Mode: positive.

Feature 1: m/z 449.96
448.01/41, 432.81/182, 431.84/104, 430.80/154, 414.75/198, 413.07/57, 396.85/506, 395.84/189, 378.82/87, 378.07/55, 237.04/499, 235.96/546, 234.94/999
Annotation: Reads as inorganic or metal-containing ion. Confidence 0.65. tR 2791 s.

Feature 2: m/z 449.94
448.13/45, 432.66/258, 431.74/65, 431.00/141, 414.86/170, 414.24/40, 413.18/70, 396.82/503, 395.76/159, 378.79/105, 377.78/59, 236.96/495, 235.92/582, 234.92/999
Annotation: Reads as inorganic or metal-containing ion. Confidence 0.65. tR 2798 s.

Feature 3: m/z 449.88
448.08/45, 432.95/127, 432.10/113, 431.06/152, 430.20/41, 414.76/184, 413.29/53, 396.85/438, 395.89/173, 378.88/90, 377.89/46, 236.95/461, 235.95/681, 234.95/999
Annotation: Reads as inorganic or metal-containing ion. Confidence 0.65. tR 2801 s.

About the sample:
Organism or sample type: Natronocalculus amylovorans
Instrument: LTQ XL
Study design: Intact polar lipids of halo(alkali)philic archaea from hypersaline lakes were profiled, one run per strain. The design is a survey of lipid composition across species, with no experimental treatment.
Setting: hypersaline lake isolate
Material: archaeal biomass lipid extract
Study: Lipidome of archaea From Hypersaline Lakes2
Tags: amylolytic natronoarchaea, sulfur-respiring haloarchaea, hypersaline lakes, lipids, archaea
